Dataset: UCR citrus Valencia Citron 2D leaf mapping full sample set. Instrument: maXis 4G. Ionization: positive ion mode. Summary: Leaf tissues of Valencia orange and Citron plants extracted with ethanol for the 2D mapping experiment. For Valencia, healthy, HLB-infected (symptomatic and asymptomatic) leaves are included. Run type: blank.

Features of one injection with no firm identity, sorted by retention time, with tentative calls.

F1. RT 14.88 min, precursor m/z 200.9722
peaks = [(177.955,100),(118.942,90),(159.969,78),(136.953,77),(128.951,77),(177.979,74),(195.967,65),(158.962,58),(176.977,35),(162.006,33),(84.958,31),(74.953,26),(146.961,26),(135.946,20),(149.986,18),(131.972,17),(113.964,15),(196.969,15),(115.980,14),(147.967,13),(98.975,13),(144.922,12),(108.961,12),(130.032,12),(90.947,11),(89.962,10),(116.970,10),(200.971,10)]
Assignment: Tentative composition C9H3ClNaO2+. This scan alone may not settle the call. Some main peaks are unassigned, so the spectrum may be mixed.

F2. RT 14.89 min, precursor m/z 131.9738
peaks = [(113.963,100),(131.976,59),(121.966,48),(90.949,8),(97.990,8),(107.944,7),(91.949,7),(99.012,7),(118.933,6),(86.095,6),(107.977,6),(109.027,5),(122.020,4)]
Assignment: Reads as inorganic or metal-containing ion. Confidence 0.80.

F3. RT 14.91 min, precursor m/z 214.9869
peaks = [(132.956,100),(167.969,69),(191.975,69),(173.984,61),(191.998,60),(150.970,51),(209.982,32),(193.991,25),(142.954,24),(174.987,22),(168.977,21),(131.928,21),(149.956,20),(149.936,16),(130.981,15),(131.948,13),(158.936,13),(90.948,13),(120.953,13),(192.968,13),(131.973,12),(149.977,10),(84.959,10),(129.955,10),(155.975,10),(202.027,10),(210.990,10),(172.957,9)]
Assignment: Reads as inorganic or metal-containing ion. This scan alone may not settle the call. Confidence 0.78.

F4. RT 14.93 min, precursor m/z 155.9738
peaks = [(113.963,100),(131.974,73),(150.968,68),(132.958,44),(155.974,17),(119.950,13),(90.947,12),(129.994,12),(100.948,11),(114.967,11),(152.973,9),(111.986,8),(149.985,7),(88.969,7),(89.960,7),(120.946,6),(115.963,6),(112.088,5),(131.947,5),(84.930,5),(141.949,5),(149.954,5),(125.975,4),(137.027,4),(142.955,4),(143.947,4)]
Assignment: Reads as inorganic or metal-containing ion. Confidence 0.80.

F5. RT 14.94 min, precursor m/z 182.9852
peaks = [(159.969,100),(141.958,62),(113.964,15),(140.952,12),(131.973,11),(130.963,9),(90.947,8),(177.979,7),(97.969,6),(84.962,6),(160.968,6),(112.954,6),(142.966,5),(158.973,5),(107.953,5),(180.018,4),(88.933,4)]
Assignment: Reads as inorganic or metal-containing ion. Confidence 0.80.
